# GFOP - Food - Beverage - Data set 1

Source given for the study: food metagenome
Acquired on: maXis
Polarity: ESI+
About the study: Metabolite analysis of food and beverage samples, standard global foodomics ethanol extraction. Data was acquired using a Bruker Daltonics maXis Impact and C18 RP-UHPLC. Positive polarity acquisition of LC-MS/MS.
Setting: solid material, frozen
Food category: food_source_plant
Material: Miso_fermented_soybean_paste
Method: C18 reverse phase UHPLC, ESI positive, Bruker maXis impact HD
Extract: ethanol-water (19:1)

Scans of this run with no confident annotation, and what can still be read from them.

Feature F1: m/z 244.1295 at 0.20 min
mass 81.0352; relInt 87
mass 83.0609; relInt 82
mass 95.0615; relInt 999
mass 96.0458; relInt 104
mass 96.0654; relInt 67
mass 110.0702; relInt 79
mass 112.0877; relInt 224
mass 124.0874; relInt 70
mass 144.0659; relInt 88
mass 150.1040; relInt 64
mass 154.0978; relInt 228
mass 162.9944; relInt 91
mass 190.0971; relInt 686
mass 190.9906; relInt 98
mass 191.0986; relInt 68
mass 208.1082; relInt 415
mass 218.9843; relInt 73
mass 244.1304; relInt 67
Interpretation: Composition C10H18N3O4+; not identified further. This scan alone may not settle the call.
Annotated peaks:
83.0609 C4H7N2+ (loss of C6H11NO4)
95.0615 C5H7N2+ (loss of C5H11NO4)
112.0877 C5H10N3+ (loss of C5H8O4)
124.0874 C6H10N3+ (loss of C4H8O4)
144.0659 C6H10NO3+ (loss of C4H8N2O)
150.1040 C8H12N3+ (loss of C2H6O4)
154.0978 C7H12N3O+ (loss of C3H6O3)
208.1082 C10H14N3O2+ (loss of 2 H2O)
244.1304 C10H18N3O4+ precursor

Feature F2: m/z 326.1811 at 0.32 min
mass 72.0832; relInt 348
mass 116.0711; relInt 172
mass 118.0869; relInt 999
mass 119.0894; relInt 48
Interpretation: By mass alone: 118.0869 C5H12NO2+, 116.0711 C5H10NO2+. No confident formula. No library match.

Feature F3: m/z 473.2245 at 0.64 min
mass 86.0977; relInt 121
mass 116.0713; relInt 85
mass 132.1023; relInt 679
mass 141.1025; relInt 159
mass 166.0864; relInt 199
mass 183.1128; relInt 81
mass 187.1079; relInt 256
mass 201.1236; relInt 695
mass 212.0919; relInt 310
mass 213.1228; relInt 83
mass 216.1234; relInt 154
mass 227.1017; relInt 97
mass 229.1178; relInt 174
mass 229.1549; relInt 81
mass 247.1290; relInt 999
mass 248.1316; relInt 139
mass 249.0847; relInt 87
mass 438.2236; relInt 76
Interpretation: By mass alone: 141.1025 C7H13N2O+, 132.1023 C6H14NO2+, 116.0713 C5H10NO2+. No confident formula. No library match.

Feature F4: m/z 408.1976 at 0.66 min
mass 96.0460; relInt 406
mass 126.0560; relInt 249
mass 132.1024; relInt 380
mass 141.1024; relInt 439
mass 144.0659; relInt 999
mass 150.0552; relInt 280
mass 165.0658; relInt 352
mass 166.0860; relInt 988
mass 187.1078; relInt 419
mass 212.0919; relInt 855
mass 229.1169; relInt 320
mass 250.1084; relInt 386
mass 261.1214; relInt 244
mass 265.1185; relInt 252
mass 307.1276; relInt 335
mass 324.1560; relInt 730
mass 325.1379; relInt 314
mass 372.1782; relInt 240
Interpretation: Likely formula C16H29N3O9 ([M+H]+, ion C16H30N3O9+).
Annotated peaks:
126.0560 C6H8NO2+
132.1024 C6H14NO2+
141.1024 C7H13N2O+
144.0659 C6H10NO3+
150.0552 C8H8NO2+
165.0658 C8H9N2O2+
166.0860 C9H12NO2+
187.1078 C8H15N2O3+
212.0919 C10H14NO4+ (loss of C6H16N2O5)
250.1084 C13H16NO4+ (loss of C3H14N2O5)
265.1185 C13H17N2O4+ (loss of C3H13NO5)
324.1560 C15H22N3O5+ (loss of CH8O4)
372.1782 C16H26N3O7+ (loss of 2 H2O)

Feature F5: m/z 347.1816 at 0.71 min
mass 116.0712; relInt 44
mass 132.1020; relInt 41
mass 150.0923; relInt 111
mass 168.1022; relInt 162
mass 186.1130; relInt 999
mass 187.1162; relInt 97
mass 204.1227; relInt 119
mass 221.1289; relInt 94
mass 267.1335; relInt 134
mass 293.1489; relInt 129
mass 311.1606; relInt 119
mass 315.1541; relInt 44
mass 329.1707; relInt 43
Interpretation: Tentative composition C15H27N2O7+. Another ion of the same compound would help confirm this.
Annotated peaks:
116.0712 C5H10NO2+
132.1020 C6H14NO2+
150.0923 C9H12NO+ (loss of C6H15NO6)
168.1022 C9H14NO2+ (loss of C6H13NO5)
186.1130 C9H16NO3+ (loss of C6H11NO4)
204.1227 C9H18NO4+ (loss of C6H9NO3)
221.1289 C12H17N2O2+ (loss of C3H10O5)
311.1606 C15H23N2O5+ (loss of 2 H2O)
329.1707 C15H25N2O6+ (loss of H2O)

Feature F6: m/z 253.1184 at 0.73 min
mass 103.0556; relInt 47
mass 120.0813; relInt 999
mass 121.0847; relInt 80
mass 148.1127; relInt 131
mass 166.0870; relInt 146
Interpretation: [M+H]+ of C12H16N2O4; a weak lead is Ser-phe, NC(CO)C(=O)NC(Cc1ccccc1)C(=O)O or something close to it. Likely class: Carboxylic acids and derivatives.
Annotated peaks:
120.0813 C8H10N+ (loss of C4H7NO4)
148.1127 C10H14N+ (loss of C2H3NO4)
166.0870 C9H12NO2+ (loss of C3H5NO2)
Chance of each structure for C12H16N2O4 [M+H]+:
Ser-phe, NC(CO)C(=O)NC(Cc1ccccc1)C(=O)O (40%)
H-Phe-Ser-OH, NC(Cc1ccccc1)C(=O)NC(CO)C(=O)O (3%)
not listed (57%)

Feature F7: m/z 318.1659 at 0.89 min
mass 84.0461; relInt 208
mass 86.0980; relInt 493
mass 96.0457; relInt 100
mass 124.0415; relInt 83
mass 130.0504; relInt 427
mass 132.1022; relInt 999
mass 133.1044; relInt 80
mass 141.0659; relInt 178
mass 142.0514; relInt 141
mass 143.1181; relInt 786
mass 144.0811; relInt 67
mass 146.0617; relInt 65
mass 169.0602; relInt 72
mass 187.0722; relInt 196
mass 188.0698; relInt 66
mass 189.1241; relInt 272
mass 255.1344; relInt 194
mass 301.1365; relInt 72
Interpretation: Tentative composition C13H24N3O6+. This scan alone may not settle the call.
Annotated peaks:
130.0504 C5H8NO3+ (loss of C8H16N2O3)
132.1022 C6H14NO2+ (loss of C7H10N2O4)
141.0659 C6H9N2O2+ (loss of C7H15NO4)
143.1181 C7H15N2O+ (loss of C6H9NO5)
144.0811 C10H10N+ (loss of C3H14N2O6)
187.0722 C7H11N2O4+ (loss of C6H13NO2)
189.1241 C8H17N2O3+ (loss of C5H7NO3)
255.1344 C12H19N2O4+ (loss of CH5NO2)

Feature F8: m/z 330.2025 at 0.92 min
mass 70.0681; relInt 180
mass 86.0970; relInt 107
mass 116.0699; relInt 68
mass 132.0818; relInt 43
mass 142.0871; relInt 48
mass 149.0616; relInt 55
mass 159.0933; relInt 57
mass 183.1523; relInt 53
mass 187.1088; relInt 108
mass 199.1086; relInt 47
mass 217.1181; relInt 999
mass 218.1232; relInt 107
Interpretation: [M+H]+ of C15H27N3O5; a weak lead is Ile-Thr-Pro, CCC(C)C(N)C(=O)NC(C(=O)N1CCCC1C(=O)O)C(C)O or something close to it. Likely class: Carboxylic acids and derivatives. This scan alone may not settle the call.
Annotated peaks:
86.0970 C5H12N+
132.0818 C9H10N+ (loss of C6H18N2O5)
142.0871 C7H12NO2+ (loss of C8H16N2O3)
187.1088 C8H15N2O3+ (loss of C7H13NO2)
199.1086 C9H15N2O3+ (loss of C6H13NO2)
217.1181 C9H17N2O4+ (loss of C6H11NO)
Chance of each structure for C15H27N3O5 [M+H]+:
Ile-Thr-Pro, CCC(C)C(N)C(=O)NC(C(=O)N1CCCC1C(=O)O)C(C)O (22%)
Leu-Thr-Pro, CC(C)CC(N)C(=O)NC(C(=O)N1CCCC1C(=O)O)C(C)O (12%)
not listed (66%)

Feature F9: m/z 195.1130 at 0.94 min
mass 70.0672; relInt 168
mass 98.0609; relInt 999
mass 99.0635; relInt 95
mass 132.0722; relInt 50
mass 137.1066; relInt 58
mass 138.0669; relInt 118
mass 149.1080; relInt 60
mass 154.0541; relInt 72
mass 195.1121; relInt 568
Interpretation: Composition C10H15N2O2+; not identified further. This scan alone may not settle the call.
Annotated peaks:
98.0609 C5H8NO+ (loss of C5H7NO)
149.1080 C9H13N2+ (loss of CH2O2)
195.1121 C10H15N2O2+ precursor

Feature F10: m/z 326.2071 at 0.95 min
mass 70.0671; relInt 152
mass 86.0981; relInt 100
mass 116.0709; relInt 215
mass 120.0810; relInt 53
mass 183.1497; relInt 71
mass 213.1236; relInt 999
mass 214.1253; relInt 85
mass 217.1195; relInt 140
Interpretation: [M+H]+ of C16H27N3O4; a weak lead is Ile-Pro-Pro, CCC(C)C(N)C(=O)N1CCCC1C(=O)N1CCCC1C(=O)O or something close to it. Likely class: Polypeptides.
Annotated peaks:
116.0709 C5H10NO2+
120.0810 C8H10N+
183.1497 C10H19N2O+ (loss of C6H9NO3)
213.1236 C10H17N2O3+ (loss of C6H11NO)
217.1195 C9H17N2O4+ (loss of C7H11N)
Chance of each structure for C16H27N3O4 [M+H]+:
Ile-Pro-Pro, CCC(C)C(N)C(=O)N1CCCC1C(=O)N1CCCC1C(=O)O (34%)
Leu-Pro-Pro, CC(C)CC(N)C(=O)N1CCCC1C(=O)N1CCCC1C(=O)O (30%)
not listed (36%)

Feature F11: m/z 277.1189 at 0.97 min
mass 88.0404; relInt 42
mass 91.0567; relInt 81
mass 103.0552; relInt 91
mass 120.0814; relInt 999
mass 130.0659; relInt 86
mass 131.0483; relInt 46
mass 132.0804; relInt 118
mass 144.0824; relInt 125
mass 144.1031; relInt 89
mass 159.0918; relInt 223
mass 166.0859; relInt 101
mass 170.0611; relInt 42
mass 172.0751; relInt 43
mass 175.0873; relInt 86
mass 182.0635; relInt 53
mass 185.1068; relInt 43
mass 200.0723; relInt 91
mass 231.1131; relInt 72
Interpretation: Tentative composition C14H17N2O4+. Likely class: Carboxylic acids and derivatives.
Annotated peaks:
88.0404 C3H6NO2+ (loss of C11H11NO2)
103.0552 C8H7+ (loss of C6H10N2O4)
120.0814 C8H10N+ (loss of C6H7NO4)
130.0659 C9H8N+ (loss of C5H9NO4)
132.0804 C9H10N+ (loss of C5H7NO4)
159.0918 C10H11N2+ (loss of C4H6O4)
166.0859 C9H12NO2+ (loss of C5H5NO2)
170.0611 C11H8NO+ (loss of C3H9NO3)
175.0873 C10H11N2O+ (loss of C4H6O3)
231.1131 C13H15N2O2+ (loss of CH2O2)

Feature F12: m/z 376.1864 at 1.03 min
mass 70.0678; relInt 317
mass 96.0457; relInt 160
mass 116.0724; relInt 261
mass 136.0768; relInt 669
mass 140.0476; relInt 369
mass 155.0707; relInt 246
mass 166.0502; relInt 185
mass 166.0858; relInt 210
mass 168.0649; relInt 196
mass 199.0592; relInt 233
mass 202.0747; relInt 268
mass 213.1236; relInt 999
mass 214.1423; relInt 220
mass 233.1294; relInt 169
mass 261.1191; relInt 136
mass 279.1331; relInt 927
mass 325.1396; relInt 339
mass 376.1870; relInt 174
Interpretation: Tentative composition C19H26N3O5+.
Annotated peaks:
96.0457 C5H6NO+
136.0768 C8H10NO+
140.0476 C7H8O3+•
155.0707 C8H11O3+
166.0502 C8H8NO3+
166.0858 C9H12NO2+
199.0592 C7H9N3O4+•
202.0747 C11H10N2O2+•
213.1236 C10H17N2O3+ (loss of C9H9NO2)
233.1294 C13H17N2O2+ (loss of C6H9NO3)
376.1870 C19H26N3O5+ precursor
Chance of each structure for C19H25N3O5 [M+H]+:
Tyr-Pro-Pro, NC(Cc1ccc(O)cc1)C(=O)N1CCCC1C(=O)N1CCCC1C(=O)O (39%)
Pro-Tyr-Pro, O=C(NC(Cc1ccc(O)cc1)C(=O)N1CCCC1C(=O)O)C1CCCN1 (5%)
not listed (56%)

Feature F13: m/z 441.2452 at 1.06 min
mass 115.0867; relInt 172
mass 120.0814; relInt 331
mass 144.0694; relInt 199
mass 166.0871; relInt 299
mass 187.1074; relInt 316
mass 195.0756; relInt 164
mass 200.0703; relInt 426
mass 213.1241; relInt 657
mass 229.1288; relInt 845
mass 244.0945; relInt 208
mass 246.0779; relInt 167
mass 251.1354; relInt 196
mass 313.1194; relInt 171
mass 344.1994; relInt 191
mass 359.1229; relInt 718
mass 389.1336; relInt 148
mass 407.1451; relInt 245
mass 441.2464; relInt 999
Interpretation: By mass alone: 166.0871 C9H12NO2+, 120.0814 C8H10N+, 115.0867 C5H11N2O+. Possible markers: 120.0814 (phenylalanine immonium). No confident formula. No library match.

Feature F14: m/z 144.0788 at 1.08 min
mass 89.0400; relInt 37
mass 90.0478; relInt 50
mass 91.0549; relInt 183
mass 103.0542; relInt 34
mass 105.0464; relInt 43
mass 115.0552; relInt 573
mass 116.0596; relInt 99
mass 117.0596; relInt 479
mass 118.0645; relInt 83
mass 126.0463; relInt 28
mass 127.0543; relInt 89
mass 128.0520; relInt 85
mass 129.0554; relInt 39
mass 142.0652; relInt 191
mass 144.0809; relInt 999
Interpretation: By mass alone: 142.0652 C10H8N+, 103.0542 C8H7+, 91.0549 C7H7+. Possible markers: 91.0549 (benzyl or tropylium). No confident formula. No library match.

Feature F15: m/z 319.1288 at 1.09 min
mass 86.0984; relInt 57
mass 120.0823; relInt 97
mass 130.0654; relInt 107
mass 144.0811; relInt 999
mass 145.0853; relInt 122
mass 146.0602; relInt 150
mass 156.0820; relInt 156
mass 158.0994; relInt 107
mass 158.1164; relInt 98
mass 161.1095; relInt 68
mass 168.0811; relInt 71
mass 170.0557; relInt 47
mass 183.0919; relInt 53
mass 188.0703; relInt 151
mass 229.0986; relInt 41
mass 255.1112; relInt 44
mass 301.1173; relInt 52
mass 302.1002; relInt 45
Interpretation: Likely formula C16H18N2O5 ([M+H]+, ion C16H19N2O5+).
Annotated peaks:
130.0654 C9H8N+ (loss of C7H11NO5)
144.0811 C10H10N+ (loss of C6H9NO5)
146.0602 C9H8NO+ (loss of C7H11NO4)
156.0820 C11H10N+ (loss of C5H9NO5)
168.0811 C12H10N+ (loss of C4H9NO5)
183.0919 C12H11N2+ (loss of C4H8O5)
188.0703 C11H10NO2+ (loss of C5H9NO3)
229.0986 C13H13N2O2+ (loss of C3H6O3)
Chance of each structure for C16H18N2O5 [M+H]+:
Indolebutyroyl aspartic acid, O=C(O)CC(NC(=O)CCCc1c[nH]c2ccccc12)C(=O)O (7%)
COC(=O)CCC(=O)NC(Cc1c[nH]c2ccccc12)C(=O)O (4%)
not listed (89%)
